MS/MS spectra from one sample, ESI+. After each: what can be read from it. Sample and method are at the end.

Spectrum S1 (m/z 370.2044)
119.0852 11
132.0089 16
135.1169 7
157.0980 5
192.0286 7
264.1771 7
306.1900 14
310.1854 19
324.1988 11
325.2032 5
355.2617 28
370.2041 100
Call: Precursor loses CH2O2 to 324.1988. Composition C19H32NO4S+; not identified further. This scan alone may not settle the call. tR 313 s.

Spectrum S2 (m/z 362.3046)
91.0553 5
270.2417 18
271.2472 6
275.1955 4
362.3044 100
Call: C23H40NO2+; most likely C23H40NO2 as [M]+. No structure assigned. This scan alone may not settle the call. Confidence 0.88. tR 314 s.
Possible structures for C23H40NO2 [M]+ (probability): C[N+](C)(CCCCCCCCCCCCCC(=O)O)Cc1ccccc1, p=41%; Benzyl-(1-ethoxycarbonyl-undecyl)-dimethyl-ammonium, CCCCCCCCCCC(C(=O)OCC)[N+](C)(C)Cc1ccccc1, p=8%; other, p=51%

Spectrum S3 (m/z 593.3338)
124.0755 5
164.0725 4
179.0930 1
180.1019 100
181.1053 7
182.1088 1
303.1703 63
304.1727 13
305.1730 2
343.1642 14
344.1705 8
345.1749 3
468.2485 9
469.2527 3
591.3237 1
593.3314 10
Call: Fragment formulas: 468.2485 C26H34N3O5+, 343.1642 C19H23N2O4+, 303.1703 C17H23N2O3+, 180.1019 C10H14NO2+. [M+H]+ of C33H44N4O6; best candidate, uncertain: Urobilinogen, CCC1=C(C)C(Cc2[nH]c(Cc3[nH]c(CC4NC(=O)C(C)=C4CC)c(C)c3CCC(=O)O)c(CCC(=O)O)c2C)NC1=O. Confidence 0.65. tR 318 s.
Possible structures for C33H44N4O6 [M+H]+ (probability): Urobilinogen, CCC1=C(C)C(Cc2[nH]c(Cc3[nH]c(CC4NC(=O)C(C)=C4CC)c(C)c3CCC(=O)O)c(CCC(=O)O)c2C)NC1=O, p=65%; CCC1=C(C)C(Cc2[nH]c(Cc3[nH]c(CC4NC(=O)C(CC)=C4C)c(C)c3CCC(=O)O)c(CCC(=O)O)c2C)NC1=O, p=6%; other, p=29%

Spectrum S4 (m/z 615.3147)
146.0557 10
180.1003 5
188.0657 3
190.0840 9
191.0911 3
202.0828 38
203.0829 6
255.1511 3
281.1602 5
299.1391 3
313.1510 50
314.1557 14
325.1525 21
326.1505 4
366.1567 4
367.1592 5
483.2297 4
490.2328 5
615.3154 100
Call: [M+Na]+ of C33H44N4O6; best candidate, uncertain: Urobilinogen, CCC1=C(C)C(Cc2[nH]c(Cc3[nH]c(CC4NC(=O)C(C)=C4CC)c(C)c3CCC(=O)O)c(CCC(=O)O)c2C)NC1=O. Class: Tetrapyrroles and derivatives. Confidence 0.55. tR 318 s.
Possible structures for C33H44N4O6 [M+Na]+ (probability): Urobilinogen, CCC1=C(C)C(Cc2[nH]c(Cc3[nH]c(CC4NC(=O)C(C)=C4CC)c(C)c3CCC(=O)O)c(CCC(=O)O)c2C)NC1=O, p=55%; CCC1=C(C)C(Cc2[nH]c(Cc3[nH]c(CC4NC(=O)C(CC)=C4C)c(C)c3CCC(=O)O)c(CCC(=O)O)c2C)NC1=O, p=16%; other, p=29%

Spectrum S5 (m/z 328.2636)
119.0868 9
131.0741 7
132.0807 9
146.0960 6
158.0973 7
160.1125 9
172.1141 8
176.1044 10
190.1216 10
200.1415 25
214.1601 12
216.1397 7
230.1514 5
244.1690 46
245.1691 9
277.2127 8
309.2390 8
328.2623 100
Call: Candidate ion formulas, none certain: C22H34NO+ (43% of fragment height). Assuming C22H34NO+: peaks explained: 244.1690 C16H22NO+, 200.1415 C14H18N+, 190.1216 C12H16NO+, 160.1125 C11H14N+, 146.0960 C10H12N+, 132.0807 C9H10N+. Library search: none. tR 318 s.

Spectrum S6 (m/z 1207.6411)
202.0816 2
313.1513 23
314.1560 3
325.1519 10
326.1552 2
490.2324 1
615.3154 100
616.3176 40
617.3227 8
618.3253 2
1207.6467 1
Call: Composition C66H88N8NaO12+; not identified further. Much of the strong signal is not assigned to this ion. tR 324 s.

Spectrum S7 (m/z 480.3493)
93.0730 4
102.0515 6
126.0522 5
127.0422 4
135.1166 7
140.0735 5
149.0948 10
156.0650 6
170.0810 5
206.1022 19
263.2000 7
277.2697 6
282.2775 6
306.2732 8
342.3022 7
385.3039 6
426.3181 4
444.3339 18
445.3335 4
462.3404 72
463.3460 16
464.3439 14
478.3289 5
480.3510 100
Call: Best ion formula, uncertain: C24H50NO8+. Confidence 0.73. tR 333 s.
Possible structures for C24H49NO8 [M+H]+ (probability): CCCCCCCCCCCCCCC(O)C(O)C(N)C(O)C1OC(CO)C(O)C(O)C1O, p=16%; CCCCCCCCCCCCCCCC(O)C(N)C(O)C1(O)OC(CO)C(O)C(O)C1O, p=5%; CCCCCCCCCCCCCCC(O)C(O)C(N)COC(O)C(O)=C(O)C(O)CCO, p=5%; other, p=74%

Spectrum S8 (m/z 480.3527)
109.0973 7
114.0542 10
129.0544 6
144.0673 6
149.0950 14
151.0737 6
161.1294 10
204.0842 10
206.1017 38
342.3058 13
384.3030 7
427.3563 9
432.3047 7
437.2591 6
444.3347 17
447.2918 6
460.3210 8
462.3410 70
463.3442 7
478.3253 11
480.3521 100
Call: Precursor loses H2O to 462.3410. Best ion formula, uncertain: C24H50NO8+. This scan alone may not settle the call. Confidence 0.80. tR 335 s.

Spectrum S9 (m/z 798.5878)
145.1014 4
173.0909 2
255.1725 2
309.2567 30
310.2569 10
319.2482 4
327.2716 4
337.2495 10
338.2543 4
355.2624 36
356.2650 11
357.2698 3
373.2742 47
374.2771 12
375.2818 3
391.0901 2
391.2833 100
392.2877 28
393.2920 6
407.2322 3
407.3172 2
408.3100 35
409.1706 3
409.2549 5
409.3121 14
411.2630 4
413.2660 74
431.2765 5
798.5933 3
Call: Best ion formula, uncertain: C48H80NO8+. This ion alone may not settle the call. Confidence 0.83. tR 338 s.

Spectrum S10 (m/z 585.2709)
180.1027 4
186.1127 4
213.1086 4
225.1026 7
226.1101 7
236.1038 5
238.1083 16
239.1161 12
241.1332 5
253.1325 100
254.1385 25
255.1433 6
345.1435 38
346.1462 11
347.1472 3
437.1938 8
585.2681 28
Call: C33H37N4O6+; most likely C33H36N4O6 as [M+H]+. No structure assigned. Class: Tetrapyrroles and derivatives. Confidence 0.91. tR 348 s.
Possible structures for C33H36N4O6 [M+H]+ (probability): C=CC1=C(C)C(=Cc2[nH]c(Cc3[nH]c(C=C4NC(=O)C(C)=C4CCC(=O)O)c(CCC(=O)O)c3C)c(C)c2C=C)NC1=O, p=14%; C=CC1=C(C)C(=O)NC1=Cc1[nH]c(Cc2[nH]c(C=C3NC(=O)C(C)=C3CCC(=O)O)c(CCC(=O)O)c2C)c(C=C)c1C, p=7%; C=C=c1c(C)c(O)[nH]c1=Cc1[nH]c(Cc2[nH]c(C=c3[nH]c(O)c(C)c3=CCC(=O)O)c(CCC(=O)O)c2C)c(C)c1C=C, p=4%; other, p=75%

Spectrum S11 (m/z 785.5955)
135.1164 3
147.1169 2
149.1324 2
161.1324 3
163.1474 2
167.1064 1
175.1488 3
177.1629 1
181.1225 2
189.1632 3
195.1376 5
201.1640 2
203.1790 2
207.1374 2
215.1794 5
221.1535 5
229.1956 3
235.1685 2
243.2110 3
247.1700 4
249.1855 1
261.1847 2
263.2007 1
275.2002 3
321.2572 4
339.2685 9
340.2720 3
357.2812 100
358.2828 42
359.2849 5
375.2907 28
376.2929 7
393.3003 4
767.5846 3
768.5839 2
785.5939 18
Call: Fragments: 375.2907 C24H39O3+, 339.2685 C24H35O+, 221.1535 C14H21O2+, 215.1794 C16H23+, 195.1376 C12H19O2+. Composition C48H81O8+; not identified further. tR 360 s.

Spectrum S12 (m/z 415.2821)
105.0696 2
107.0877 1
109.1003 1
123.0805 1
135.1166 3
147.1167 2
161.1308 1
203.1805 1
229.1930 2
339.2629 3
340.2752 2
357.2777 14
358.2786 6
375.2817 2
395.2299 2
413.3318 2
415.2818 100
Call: Assigned ions: 339.2629 C22H36NaO+, 147.1167 C11H15+, 135.1166 C10H15+, 105.0696 C8H9+. [M+Na]+ of C24H40O4; a weak lead is ChenoDeoxyCholic acid, CC(CCC(=O)O)C1CCC2C3C(O)CC4CC(O)CCC4(C)C3CCC12C or something close to it. Class: Steroids and steroid derivatives. Confidence 0.58. tR 362 s.

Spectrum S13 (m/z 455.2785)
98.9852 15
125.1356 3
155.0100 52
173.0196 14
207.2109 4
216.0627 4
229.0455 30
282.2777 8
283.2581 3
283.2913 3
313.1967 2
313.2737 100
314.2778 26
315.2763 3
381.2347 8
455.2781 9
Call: [M+H]+ of C21H43O8P; a weak lead is CCCCCCCCCCCCCC(=O)OCC(O)COP(=O)(O)OCC(O)CC or something close to it. Confidence 0.52. tR 396 s.

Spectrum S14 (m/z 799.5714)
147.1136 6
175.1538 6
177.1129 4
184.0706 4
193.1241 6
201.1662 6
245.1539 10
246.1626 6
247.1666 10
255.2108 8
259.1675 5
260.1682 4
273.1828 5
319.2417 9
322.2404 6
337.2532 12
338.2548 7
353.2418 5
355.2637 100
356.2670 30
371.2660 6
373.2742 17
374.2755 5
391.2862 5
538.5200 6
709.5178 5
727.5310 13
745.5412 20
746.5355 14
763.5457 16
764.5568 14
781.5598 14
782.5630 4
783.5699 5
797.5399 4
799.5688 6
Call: Precursor loses H2O to 781.5598, 2 H2O to 763.5457, 3 H2O to 745.5412. [M+H]+ of C48H78O9; a weak lead is CC(CCC(=O)OC1CCC2(C)C(C1)CC(O)C1C2CC(O)C2(C)C(C(C)CCC(=O)O)CCC12)C1CCC2C3C(O)CC4CC(O)CCC4(C)C3CC(O)C12C or something close to it. Confidence 0.50. tR 445 s.
Possible structures for C48H78O9 [M+H]+ (probability): CC(CCC(=O)OC1CCC2(C)C(C1)CC(O)C1C2CC(O)C2(C)C(C(C)CCC(=O)O)CCC12)C1CCC2C3C(O)CC4CC(O)CCC4(C)C3CC(O)C12C, p=36%; CC(CCC(=O)OC(=O)CCC(C)C1CCC2C3C(O)CC4CC(O)CCC4(C)C3CC(O)C12C)C1CCC2C3C(O)CC4CC(O)CCC4(C)C3CC(O)C12C, p=32%; other, p=32%

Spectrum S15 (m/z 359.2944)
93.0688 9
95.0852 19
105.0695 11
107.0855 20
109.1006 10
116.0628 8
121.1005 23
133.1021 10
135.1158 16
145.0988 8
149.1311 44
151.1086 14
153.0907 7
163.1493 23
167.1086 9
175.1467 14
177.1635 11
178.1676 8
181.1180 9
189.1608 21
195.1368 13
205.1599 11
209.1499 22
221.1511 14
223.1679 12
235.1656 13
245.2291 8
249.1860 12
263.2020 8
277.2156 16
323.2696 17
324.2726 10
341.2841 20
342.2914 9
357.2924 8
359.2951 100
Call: Precursor loses H2O to 341.2841. Fragment formulas: 341.2841 C24H37O+, 149.1311 C11H17+, 121.1005 C9H13+. [M+H-H2O]+ of C24H40O3; a weak lead is Lithocholic acid, CC(CCC(=O)O)C1CCC2C3CCC4CC(O)CCC4(C)C3CCC12C or something close to it. Class: Steroids and steroid derivatives. Confidence 0.51. tR 451 s.
Possible structures for C24H40O3 [M+H-H2O]+ (probability): Lithocholic acid, CC(CCC(=O)O)C1CCC2C3CCC4CC(O)CCC4(C)C3CCC12C, p=45%; CC(CCC(=O)O)C1CCC2C3CCC4CCCC(O)C4(C)C3CCC12C, p=4%; CC(CCC1CCC2C3CCC4CC(O)CCC4(C)C3CCC12C)C(=O)O, p=3%; other, p=48%

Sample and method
Species: Homo sapiens
MS platform: maXis
Study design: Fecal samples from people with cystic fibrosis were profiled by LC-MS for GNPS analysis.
Material: feces
Clinical group: cystic fibrosis
Study: CF Fecal study
Keywords: cystic fibrosis, fecal
